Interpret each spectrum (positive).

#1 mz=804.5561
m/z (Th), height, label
86.0656, 9, 
146.9581, 91, 
184.0530, 14, 
465.2344, 8, 
575.5010, 4, 
599.5035, 31, 
600.5059, 14, 
621.4850, 92, 
622.4885, 40, 
623.4918, 8, 
745.4815, 72, C41H71NaO8P+ loss of C3H9N
746.4843, 33, 
747.4889, 9, 
804.5555, 100, precursor
What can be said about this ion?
A weak lead: PC 36:4, C44H80NO8P, [M+Na]+. This scan alone may not settle the call. Observed at 413 s.

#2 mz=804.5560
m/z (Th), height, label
86.0658, 9, 
146.9580, 90, 
184.0535, 26, 
465.2330, 6, 
575.5017, 6, 
599.5035, 29, 
600.5073, 14, 
621.4854, 95, 
622.4882, 38, 
623.4960, 9, 
745.4809, 68, C41H71NaO8P+ loss of C3H9N
746.4846, 34, 
747.4869, 7, 
804.5550, 100, precursor
What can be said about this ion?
A weak lead: PC 36:4, C44H80NO8P, [M+Na]+. This scan alone may not settle the call. Observed at 411 s.

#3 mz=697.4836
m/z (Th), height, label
95.0552, 6, 
109.0739, 5, 
123.0901, 4, 
137.1080, 5, 
161.1085, 3, 
225.2043, 5, 
245.2093, 5, 
263.2212, 13, C14H31O4+
306.2690, 3, 
337.2633, 8, 
561.4855, 100, C36H65O4+ loss of C3H5O4P
599.5029, 31, C39H67O4+ loss of H3PO4
600.5060, 19, 
601.5082, 4, 
What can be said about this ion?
Probably PA 36:4, C39H69O8P, as [M+H]+. Observed at 370 s.

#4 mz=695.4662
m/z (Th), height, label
95.0555, 8, 
109.0721, 8, 
120.9398, 15, 
263.2234, 14, 
337.2664, 15, 
575.5034, 57, C35H68NaO4+ loss of C2HO4P
576.5049, 24, 
577.5084, 13, 
597.4849, 100, C37H66NaO4+ loss of H3PO4
598.4907, 39, 
599.5015, 55, C37H68NaO4+ loss of HO4P
600.5081, 19, 
601.5157, 8, 
695.4635, 41, precursor
Annotation?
C37H69NaO8P+; most likely C37H69O8P as [M+Na]+. No structure assigned. Likely class: Glycerophospholipids. This scan alone may not settle the call. Observed at 414 s.

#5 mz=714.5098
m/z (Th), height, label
95.0553, 7, 
109.0730, 5, 
123.0910, 5, 
154.9875, 6, 
184.0529, 17, 
245.2101, 5, C14H29O3+
263.2230, 18, C14H31O4+
337.2636, 11, 
573.4904, 5, C37H65O4+ loss of C2H8NO4P
575.5017, 10, C37H67O4+ loss of C2H6NO4P
599.5031, 100, 
600.5053, 46, 
601.5111, 13, 
613.4848, 5, C39H65O5+ loss of H8NO3P
Which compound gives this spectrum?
Best ion formula, uncertain: C39H73NO8P+. Observed at 369 s.

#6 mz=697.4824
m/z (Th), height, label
95.0557, 11, 
109.0726, 7, 
123.0913, 7, 
137.1084, 5, 
154.9898, 6, C6H4O3P+
225.2048, 5, 
263.2235, 18, 
299.2448, 5, 
337.2642, 15, 
561.4858, 100, C36H65O4+ loss of C3H5O4P
573.4861, 5, C37H65O4+ loss of C2H5O4P
599.5018, 70, C39H67O4+ loss of H3PO4
600.5059, 35, 
601.5133, 6, 
Identity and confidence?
Probably PA 36:4, C39H69O8P, as [M+H]+. Observed at 381 s.

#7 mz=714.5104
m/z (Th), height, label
109.0728, 5, 
123.0901, 5, 
154.9875, 5, 
184.0536, 13, 
245.2095, 5, 
249.1332, 11, 
263.2235, 15, C17H29NO+•
337.2622, 11, C20H35NO3+•
575.5022, 10, C37H67O4+ loss of C2H6NO4P
585.4152, 8, 
599.5027, 100, 
600.5053, 46, 
601.5106, 7, 
621.4847, 5, C34H70O7P+ loss of C5H3NO
What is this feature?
Best ion formula, uncertain: C39H73NO8P+. Observed at 372 s.

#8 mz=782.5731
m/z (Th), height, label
184.0530, 100, 
185.0563, 6, 
207.9793, 5, 
209.0507, 11, 
497.2829, 3, 
599.5022, 14, C39H67O4+ loss of C5H14NO4P
600.5063, 5, 
685.5008, 4, 
782.5724, 8, precursor
Best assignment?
A weak lead: PC 36:4, C44H80NO8P, [M+H]+. This ion alone may not settle the call. Observed at 373 s.

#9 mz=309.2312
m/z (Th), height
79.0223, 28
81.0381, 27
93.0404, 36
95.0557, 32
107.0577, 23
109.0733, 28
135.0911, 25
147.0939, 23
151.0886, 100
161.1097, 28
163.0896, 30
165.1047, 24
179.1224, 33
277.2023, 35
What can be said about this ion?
Low-mass fragments fit 135.0911 C8H11N2+. Observed at 348 s.

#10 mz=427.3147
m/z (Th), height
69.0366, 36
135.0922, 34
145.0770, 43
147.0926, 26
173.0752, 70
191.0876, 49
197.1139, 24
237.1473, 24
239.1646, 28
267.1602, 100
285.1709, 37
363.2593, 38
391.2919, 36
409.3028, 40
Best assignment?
Precursor loses H2O to 409.3028, 2 H2O to 391.2919. Observed at 349 s.

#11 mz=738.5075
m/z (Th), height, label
120.9394, 37, 
163.9863, 100, 
439.2157, 7, 
575.5018, 48, C37H67O4+ loss of C4H6NO4P
576.5059, 20, 
577.5104, 6, 
597.4848, 75, 
598.4883, 30, 
599.4992, 23, 
600.5035, 9, 
601.5174, 11, C39H69O4+ loss of C2H4NO4P
695.4650, 39, C39H68O8P+ loss of C2H5N
696.4667, 16, 
738.5069, 66, precursor
Identity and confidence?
Best ion formula, uncertain: C41H73NO8P+. This ion alone may not settle the call. Observed at 405 s.

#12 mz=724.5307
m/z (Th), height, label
95.0551, 4, 
109.0727, 3, 
123.0902, 4, 
182.0372, 6, 
184.0527, 6, 
263.2230, 11, C14H31O4+
337.2634, 11, 
444.2822, 4, 
587.5018, 3, 
599.5026, 100, C39H67O4+ loss of C2H8NO3P
600.5062, 48, 
601.5089, 10, 
Which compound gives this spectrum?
Best ion formula, uncertain: C41H75NO7P+. Observed at 392 s.

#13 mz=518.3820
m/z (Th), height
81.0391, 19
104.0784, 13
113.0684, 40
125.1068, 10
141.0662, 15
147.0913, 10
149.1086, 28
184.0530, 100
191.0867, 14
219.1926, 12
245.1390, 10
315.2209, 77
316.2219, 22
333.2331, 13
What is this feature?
Low-mass fragments fit 147.0913 C9H11N2+, 125.1068 C7H13N2+. Observed at 384 s.

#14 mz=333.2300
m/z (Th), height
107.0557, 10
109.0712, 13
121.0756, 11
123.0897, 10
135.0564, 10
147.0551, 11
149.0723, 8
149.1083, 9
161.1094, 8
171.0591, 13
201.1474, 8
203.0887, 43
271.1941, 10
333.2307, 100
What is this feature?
Low-mass fragments fit 121.0756 C7H9N2+. Observed at 358 s.

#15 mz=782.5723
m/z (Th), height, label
184.0531, 100, 
185.0560, 6, 
209.0499, 11, 
599.5018, 17, C39H67O4+ loss of C5H14NO4P
600.5057, 6, 
685.5029, 7, 
686.5096, 3, 
782.5710, 6, precursor
What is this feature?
Best ion formula, uncertain: C44H81NO8P+. This ion alone may not settle the call. Observed at 369 s.

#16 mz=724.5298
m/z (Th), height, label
81.0382, 6, 
95.0558, 6, 
109.0733, 5, 
123.0908, 6, 
163.9866, 6, 
182.0377, 7, 
184.0521, 10, 
263.2230, 12, C14H31O4+
337.2638, 11, 
338.2673, 4, 
444.2825, 4, 
599.5025, 100, C39H67O4+ loss of C2H8NO3P
600.5048, 48, 
601.5103, 11, 
What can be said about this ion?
Best ion formula, uncertain: C41H75NO7P+. Observed at 388 s.

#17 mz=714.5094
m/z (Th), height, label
95.0557, 7, 
135.0920, 5, 
154.9871, 5, 
184.0535, 16, 
245.2104, 5, C14H29O3+
249.1328, 17, 
263.2234, 16, C17H29NO+•
337.2646, 11, 
575.5018, 9, C37H67O4+ loss of C2H6NO4P
585.4127, 15, 
586.4151, 5, 
599.5019, 100, 
600.5054, 44, 
601.5077, 8, 
Best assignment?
Best ion formula, uncertain: C39H73NO8P+. Observed at 371 s.

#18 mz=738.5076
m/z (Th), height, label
120.9395, 34, 
163.9865, 100, 
439.2169, 6, 
575.5025, 47, 
576.5042, 20, 
597.4847, 67, C37H66NaO4+ loss of C2H8NO4P
598.4875, 28, 
599.4998, 19, C37H68NaO4+ loss of C2H6NO4P
600.5038, 7, 
601.5175, 36, C37H70NaO4+ loss of C2H4NO4P
602.5222, 8, 
695.4623, 40, C37H69NaO8P+ loss of C2H5N
696.4669, 17, 
738.5065, 61, precursor
What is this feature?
Probably PE 34:2, C39H74NO8P, as [M+Na]+. This ion alone may not settle the call. Observed at 408 s.

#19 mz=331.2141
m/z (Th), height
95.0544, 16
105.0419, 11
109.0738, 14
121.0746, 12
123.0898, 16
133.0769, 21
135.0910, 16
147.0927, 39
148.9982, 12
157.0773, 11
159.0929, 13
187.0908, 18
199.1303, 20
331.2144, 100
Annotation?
Low-mass fragments fit 135.0910 C8H11N2+. Observed at 348 s.

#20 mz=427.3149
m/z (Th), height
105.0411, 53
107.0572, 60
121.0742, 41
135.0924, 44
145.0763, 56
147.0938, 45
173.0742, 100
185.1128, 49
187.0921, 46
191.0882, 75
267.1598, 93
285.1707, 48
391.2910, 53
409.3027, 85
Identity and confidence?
Precursor loses H2O to 409.3027. Low-mass fragments fit 145.0763 C9H9N2+. Observed at 349 s.

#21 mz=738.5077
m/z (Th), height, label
120.9394, 38, 
145.9742, 6, 
163.9860, 100, 
263.2224, 5, C14H31O4+
439.2150, 7, 
575.5021, 49, 
576.5068, 21, 
597.4852, 70, C37H66NaO4+ loss of C2H8NO4P
598.4885, 30, 
599.5013, 31, C37H68NaO4+ loss of C2H6NO4P
600.5038, 11, 
695.4638, 39, C37H69NaO8P+ loss of C2H5N
696.4675, 17, 
738.5065, 63, precursor
What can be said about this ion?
Probably PE 34:2, C39H74NO8P, as [M+Na]+. This ion alone may not settle the call. Observed at 403 s.

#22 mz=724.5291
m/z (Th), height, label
81.0384, 4, 
95.0557, 6, 
109.0741, 5, 
123.0910, 5, 
135.0921, 3, 
163.9867, 4, 
182.0377, 8, 
184.0530, 11, 
263.2231, 11, C14H31O4+
337.2646, 11, 
444.2827, 4, 
599.5032, 100, C39H67O4+ loss of C2H8NO3P
600.5070, 47, 
601.5106, 9, 
Annotation?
Best ion formula, uncertain: C41H75NO7P+. Observed at 390 s.

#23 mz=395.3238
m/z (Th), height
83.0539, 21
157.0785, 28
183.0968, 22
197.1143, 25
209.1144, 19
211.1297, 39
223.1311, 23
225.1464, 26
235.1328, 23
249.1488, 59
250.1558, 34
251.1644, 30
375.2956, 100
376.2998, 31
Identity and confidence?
Unknown. Observed at 392 s.

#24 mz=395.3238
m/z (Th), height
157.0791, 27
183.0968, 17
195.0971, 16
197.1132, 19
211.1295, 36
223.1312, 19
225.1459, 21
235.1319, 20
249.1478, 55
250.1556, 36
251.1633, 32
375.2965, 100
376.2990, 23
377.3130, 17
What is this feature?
Precursor loses H2O to 377.3130. Observed at 393 s.

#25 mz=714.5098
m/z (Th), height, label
95.0561, 7, 
109.0723, 6, 
123.0914, 6, 
184.0527, 26, 
263.2231, 11, C14H31O4+
264.2253, 6, 
337.2636, 11, 
573.4866, 5, C37H65O4+ loss of C2H8NO4P
575.5016, 10, C37H67O4+ loss of C2H6NO4P
599.5019, 100, 
600.5057, 49, 
601.5095, 10, 
613.4811, 6, 
621.4832, 6, C34H70O7P+ loss of C5H3NO
Best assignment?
C39H73NO8P+; most likely C39H72NO8P as [M+H]+. No structure assigned. Observed at 367 s.

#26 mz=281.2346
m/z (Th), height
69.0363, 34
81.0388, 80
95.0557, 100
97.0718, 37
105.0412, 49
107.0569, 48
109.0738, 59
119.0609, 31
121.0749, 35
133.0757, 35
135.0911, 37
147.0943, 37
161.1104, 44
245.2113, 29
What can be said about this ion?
Low-mass fragments fit 135.0911 C8H11N2+. Observed at 363 s.

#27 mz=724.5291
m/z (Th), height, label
95.0562, 4, 
109.0735, 5, 
123.0902, 4, 
163.9851, 5, 
182.0370, 7, 
184.0525, 10, 
263.2238, 8, 
337.2642, 11, 
444.2828, 5, 
583.4680, 4, 
587.5035, 4, 
599.5026, 100, C39H67O4+ loss of C2H8NO3P
600.5067, 49, 
601.5073, 11, 
Which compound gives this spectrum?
Best ion formula, uncertain: C41H75NO7P+. Observed at 388 s.

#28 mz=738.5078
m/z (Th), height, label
120.9393, 39, 
163.9861, 100, 
184.0540, 7, 
306.2661, 6, 
575.5040, 49, 
576.5057, 21, 
597.4858, 67, 
598.4888, 33, 
599.5040, 51, 
600.5078, 20, 
695.4631, 42, C37H69NaO8P+ loss of C2H5N
696.4711, 17, 
736.6129, 7, 
738.5072, 60, precursor
Best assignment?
Probably PE 34:2, C39H74NO8P, as [M+Na]+. This ion alone may not settle the call. Observed at 402 s.

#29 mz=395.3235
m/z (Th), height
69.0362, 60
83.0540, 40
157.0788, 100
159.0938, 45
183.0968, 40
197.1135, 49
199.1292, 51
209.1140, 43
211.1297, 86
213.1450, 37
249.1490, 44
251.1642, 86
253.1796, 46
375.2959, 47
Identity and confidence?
Unassigned. Observed at 354 s.

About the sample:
Organism or sample type: Agaricus thiersii
Acquired on: impact HD
Setting: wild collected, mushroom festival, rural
Material: mushroom fruiting body tissue
Extract: methanol
Study: Mount Pisgah Mushrooms 2019 Samples
